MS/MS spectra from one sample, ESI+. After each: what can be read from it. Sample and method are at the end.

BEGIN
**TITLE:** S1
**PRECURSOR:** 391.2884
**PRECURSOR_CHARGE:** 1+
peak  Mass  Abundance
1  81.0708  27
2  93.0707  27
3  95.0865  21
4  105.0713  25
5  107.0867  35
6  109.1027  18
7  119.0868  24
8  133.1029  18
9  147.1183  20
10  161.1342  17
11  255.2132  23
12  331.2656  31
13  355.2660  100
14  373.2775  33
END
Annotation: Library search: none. No formula scored well. Precursor loses H2O to 373.2775, 2 H2O to 355.2660, C2H4O2 to 331.2656. RT 6.2 min.

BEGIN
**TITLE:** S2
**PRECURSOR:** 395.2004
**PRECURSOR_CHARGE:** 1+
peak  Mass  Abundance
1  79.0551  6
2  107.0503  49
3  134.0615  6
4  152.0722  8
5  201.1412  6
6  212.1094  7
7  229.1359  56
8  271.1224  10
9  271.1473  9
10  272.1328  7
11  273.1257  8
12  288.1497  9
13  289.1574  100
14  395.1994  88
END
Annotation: Tentative composition C20H31N2O4S+. RT 6.2 min.
Fragment ions: 395.1994 C20H31N2O4S+ (precursor) | 289.1574 C13H25N2O3S+ loss of C7H6O | 273.1257 C12H21N2O3S+ loss of C8H10O | 271.1473 C13H23N2O2S+ loss of C7H8O2 | 229.1359 C11H21N2OS+ loss of C9H10O3 | 212.1094 C11H18NOS+ loss of C9H13NO3 | 201.1412 C10H21N2S+ loss of C10H10O4 | 79.0551 C6H7+

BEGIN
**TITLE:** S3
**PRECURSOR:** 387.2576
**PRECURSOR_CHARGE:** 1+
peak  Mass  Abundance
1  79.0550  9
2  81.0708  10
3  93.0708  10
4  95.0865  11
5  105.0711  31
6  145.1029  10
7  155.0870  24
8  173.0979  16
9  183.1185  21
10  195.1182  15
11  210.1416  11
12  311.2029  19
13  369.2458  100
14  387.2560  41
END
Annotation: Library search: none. No formula scored well. Precursor loses H2O to 369.2458. Fragments with one fitting formula: 79.0550 C6H7+. RT 6.2 min.

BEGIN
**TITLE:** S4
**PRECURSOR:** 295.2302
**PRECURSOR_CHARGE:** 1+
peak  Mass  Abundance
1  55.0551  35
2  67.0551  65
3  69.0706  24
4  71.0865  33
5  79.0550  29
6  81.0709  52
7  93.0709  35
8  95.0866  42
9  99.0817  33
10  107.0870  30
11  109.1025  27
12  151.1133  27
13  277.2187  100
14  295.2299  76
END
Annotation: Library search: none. No formula scored well. Precursor loses H2O to 277.2187. Fragments with one fitting formula: 79.0550 C6H7+, 69.0706 C5H9+. RT 6.2 min.

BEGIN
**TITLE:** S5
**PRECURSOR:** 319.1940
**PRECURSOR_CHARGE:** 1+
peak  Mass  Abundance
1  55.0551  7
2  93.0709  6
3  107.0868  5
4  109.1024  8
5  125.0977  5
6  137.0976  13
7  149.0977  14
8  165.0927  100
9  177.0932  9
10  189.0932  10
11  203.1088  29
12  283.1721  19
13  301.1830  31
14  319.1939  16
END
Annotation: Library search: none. No formula scored well. Precursor loses H2O to 301.1830, 2 H2O to 283.1721. RT 6.2 min.

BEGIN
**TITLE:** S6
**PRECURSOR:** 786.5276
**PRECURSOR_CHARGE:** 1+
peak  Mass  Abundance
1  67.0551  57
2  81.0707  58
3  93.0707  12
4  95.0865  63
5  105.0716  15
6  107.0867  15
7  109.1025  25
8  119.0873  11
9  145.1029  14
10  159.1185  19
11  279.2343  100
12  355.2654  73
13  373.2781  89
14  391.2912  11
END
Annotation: Tentative composition C42H77NO10P+. RT 6.2 min.

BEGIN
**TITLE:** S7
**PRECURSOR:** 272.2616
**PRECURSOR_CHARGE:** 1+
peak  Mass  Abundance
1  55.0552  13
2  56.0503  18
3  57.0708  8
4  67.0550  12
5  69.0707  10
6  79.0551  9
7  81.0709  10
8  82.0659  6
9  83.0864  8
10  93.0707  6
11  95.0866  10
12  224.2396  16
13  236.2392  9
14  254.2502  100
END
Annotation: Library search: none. No formula scored well. Precursor loses H2O to 254.2502. Fragments with one fitting formula: 67.0550 C5H7+. RT 6.3 min.

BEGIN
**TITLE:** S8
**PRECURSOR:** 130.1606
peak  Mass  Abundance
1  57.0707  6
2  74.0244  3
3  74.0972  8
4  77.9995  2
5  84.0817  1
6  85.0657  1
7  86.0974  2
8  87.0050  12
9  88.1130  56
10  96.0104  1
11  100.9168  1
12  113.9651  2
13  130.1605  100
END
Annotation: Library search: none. No formula scored well. Precursor loses C3H6 to 88.1130, C4H8 to 74.0972. Fragments with one fitting formula: 74.0972 C4H12N+. RT 6.3 min.

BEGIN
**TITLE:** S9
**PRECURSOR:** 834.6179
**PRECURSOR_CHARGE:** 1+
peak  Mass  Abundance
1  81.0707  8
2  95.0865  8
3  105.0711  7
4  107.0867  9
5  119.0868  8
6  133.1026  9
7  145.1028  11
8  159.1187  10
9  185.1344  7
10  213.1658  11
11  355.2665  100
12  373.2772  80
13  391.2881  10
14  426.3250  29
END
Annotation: Tentative composition C41H88NO15+. The call may need more than this one scan. RT 6.3 min.

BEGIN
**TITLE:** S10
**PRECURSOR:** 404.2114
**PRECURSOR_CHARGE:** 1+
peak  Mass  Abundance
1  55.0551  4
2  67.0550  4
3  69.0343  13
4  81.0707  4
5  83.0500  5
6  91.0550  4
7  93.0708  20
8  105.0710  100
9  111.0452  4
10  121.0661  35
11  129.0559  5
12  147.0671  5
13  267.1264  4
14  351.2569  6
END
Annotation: Tentative composition C19H34NO6S+. A better scan would help confirm this. RT 6.3 min.

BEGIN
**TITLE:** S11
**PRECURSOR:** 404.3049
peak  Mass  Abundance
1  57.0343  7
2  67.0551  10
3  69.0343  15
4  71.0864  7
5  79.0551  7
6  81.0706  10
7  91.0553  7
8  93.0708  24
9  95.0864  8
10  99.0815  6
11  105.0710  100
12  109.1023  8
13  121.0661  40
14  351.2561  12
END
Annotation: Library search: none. No formula scored well. Fragments with one fitting formula: 81.0706 C6H9+, 69.0343 C4H5O+. RT 6.3 min.

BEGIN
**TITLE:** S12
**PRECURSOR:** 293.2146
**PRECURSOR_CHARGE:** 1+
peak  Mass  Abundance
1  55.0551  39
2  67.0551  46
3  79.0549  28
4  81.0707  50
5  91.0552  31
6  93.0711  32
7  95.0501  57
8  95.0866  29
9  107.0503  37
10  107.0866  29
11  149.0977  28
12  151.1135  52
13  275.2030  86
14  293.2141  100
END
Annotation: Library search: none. No formula scored well. Precursor loses H2O to 275.2030. Fragments with one fitting formula: 79.0549 C6H7+. RT 6.4 min.

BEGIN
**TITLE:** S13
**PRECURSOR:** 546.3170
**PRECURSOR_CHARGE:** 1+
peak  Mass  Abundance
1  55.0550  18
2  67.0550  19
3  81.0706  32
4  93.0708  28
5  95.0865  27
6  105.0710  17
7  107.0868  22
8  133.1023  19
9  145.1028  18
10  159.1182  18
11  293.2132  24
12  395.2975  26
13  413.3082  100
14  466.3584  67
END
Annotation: Tentative composition C24H44N5O9+. The call may need more than this one scan. RT 6.4 min.

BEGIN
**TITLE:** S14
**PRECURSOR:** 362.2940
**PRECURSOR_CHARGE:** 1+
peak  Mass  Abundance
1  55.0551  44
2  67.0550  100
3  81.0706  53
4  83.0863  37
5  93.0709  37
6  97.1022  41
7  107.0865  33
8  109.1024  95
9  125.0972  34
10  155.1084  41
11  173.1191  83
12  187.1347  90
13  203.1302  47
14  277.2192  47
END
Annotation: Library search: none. No formula scored well. Fragments with one fitting formula: 81.0706 C6H9+, 67.0550 C5H7+. RT 6.5 min.

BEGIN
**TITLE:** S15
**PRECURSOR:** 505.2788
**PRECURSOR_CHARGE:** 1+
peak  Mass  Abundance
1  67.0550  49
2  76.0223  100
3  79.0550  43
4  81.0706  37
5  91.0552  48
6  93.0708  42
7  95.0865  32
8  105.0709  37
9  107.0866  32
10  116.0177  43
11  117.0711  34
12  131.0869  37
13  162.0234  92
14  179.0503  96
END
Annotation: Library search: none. No formula scored well. Fragments with one fitting formula: 81.0706 C6H9+, 79.0550 C6H7+, 67.0550 C5H7+. RT 6.5 min.

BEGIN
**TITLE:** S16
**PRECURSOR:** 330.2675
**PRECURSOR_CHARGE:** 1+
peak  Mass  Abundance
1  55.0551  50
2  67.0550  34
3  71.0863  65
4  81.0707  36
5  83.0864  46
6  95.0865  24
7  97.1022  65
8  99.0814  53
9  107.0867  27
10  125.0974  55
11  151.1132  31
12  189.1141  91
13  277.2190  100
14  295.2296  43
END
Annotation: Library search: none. No formula scored well. Precursor loses H2O + NH3 to 295.2296. Fragments with one fitting formula: 71.0863 C5H11+. RT 6.5 min.

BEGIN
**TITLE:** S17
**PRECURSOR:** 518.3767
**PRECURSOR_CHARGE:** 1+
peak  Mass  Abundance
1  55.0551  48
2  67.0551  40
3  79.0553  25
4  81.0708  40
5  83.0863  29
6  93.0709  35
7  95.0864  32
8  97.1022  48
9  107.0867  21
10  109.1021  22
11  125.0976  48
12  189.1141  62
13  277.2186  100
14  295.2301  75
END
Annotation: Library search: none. No formula scored well. Fragments with one fitting formula: 83.0863 C6H11+. RT 6.5 min.

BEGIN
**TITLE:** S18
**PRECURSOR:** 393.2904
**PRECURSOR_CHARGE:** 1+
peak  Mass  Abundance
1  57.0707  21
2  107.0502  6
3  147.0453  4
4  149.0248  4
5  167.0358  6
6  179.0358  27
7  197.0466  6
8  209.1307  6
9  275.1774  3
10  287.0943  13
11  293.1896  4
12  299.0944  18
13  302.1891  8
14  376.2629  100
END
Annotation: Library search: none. Formula candidates: C26H37N2O+, score 0.96. If right, neutral C26H36N2O, [M+H]+. If C26H37N2O+: fragments: 376.2629 C26H34NO+, 57.0707 C4H9+. Precursor loses NH3 to 376.2629. RT 6.6 min.

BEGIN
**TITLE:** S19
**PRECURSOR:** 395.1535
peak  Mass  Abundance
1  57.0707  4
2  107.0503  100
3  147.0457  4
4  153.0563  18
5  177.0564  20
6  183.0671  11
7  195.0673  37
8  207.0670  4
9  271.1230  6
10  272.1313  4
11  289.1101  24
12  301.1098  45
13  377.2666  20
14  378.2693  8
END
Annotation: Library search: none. Formula candidates: C19H25FN2O4P+, score 0.08. RT 6.6 min.

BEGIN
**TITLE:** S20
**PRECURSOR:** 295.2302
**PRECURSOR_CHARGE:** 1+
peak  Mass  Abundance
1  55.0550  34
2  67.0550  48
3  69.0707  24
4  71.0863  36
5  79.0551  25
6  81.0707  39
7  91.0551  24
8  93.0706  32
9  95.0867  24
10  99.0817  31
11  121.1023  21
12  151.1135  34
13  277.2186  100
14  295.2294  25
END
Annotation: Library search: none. No formula scored well. Precursor loses H2O to 277.2186. Fragments with one fitting formula: 93.0706 C7H9+, 81.0707 C6H9+, 71.0863 C5H11+, 69.0707 C5H9+, 67.0550 C5H7+, 55.0550 C4H7+. RT 6.6 min.

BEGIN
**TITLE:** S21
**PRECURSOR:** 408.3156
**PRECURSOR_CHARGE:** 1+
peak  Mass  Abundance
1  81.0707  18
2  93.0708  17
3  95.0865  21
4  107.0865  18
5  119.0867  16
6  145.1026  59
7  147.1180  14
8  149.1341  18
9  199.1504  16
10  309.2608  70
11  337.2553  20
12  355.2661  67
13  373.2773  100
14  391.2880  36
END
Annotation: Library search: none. No formula scored well. Precursor loses NH3 to 391.2880, H2O + NH3 to 373.2773. RT 6.6 min.

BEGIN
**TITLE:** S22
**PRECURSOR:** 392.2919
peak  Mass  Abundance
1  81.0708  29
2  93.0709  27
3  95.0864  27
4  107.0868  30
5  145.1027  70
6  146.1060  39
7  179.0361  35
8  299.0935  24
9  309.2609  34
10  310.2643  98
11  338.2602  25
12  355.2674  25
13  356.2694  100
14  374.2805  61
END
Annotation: Tentative composition C22H38N3O3+. A better scan would help confirm this. RT 6.6 min.

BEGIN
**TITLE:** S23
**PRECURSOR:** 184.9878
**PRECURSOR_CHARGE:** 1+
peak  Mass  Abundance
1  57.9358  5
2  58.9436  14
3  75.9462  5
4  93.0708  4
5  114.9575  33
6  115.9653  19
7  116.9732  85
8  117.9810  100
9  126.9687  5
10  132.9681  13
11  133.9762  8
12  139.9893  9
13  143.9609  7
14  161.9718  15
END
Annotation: Likely inorganic or metal-containing ion. RT 6.6 min.

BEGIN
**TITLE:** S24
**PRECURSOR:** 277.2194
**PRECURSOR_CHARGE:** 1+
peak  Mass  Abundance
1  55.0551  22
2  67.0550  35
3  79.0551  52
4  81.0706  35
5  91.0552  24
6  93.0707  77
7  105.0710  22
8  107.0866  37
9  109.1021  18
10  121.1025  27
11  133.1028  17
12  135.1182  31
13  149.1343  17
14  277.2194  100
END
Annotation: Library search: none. No formula scored well. Fragments with one fitting formula: 67.0550 C5H7+. RT 6.6 min.

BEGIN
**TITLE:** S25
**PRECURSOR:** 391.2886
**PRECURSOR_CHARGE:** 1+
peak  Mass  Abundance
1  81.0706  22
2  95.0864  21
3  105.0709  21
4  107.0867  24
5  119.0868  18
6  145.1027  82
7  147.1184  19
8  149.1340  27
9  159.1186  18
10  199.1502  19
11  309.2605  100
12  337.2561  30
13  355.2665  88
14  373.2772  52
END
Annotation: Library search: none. No formula scored well. Precursor loses H2O to 373.2772, 2 H2O to 355.2665, 3 H2O to 337.2561. Fragments with one fitting formula: 81.0706 C6H9+. RT 6.7 min.

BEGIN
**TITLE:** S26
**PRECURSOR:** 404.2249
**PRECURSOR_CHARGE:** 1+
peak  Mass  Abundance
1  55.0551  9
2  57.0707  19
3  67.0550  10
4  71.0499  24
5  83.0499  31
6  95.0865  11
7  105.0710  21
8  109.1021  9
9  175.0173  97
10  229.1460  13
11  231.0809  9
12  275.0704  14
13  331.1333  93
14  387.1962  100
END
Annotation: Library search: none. No formula scored well. Fragments with one fitting formula: 83.0499 C5H7O+, 71.0499 C4H7O+, 67.0550 C5H7+, 57.0707 C4H9+. RT 6.7 min.

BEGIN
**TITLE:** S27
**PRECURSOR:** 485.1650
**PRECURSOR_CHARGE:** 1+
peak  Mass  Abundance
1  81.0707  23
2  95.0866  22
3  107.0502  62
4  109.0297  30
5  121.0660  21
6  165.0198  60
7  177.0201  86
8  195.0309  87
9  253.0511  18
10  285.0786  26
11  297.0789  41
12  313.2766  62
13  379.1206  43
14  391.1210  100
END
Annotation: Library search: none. No formula scored well. RT 6.7 min.

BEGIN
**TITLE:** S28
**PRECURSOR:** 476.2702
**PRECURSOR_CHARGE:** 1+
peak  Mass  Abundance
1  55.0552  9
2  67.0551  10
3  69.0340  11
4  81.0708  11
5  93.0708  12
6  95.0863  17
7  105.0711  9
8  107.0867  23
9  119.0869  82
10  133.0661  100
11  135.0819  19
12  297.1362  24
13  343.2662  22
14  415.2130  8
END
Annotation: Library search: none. No formula scored well. Fragments with one fitting formula: 95.0863 C7H11+, 69.0340 C4H5O+. RT 6.7 min.

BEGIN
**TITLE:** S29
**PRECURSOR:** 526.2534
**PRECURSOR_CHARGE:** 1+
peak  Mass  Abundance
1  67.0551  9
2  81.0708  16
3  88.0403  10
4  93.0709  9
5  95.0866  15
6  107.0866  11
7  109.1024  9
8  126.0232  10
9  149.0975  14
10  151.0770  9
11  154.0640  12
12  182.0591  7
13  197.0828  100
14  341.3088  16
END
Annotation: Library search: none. No formula scored well. RT 6.8 min.

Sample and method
Source: Mus musculus
MS platform: Q Exactive
Data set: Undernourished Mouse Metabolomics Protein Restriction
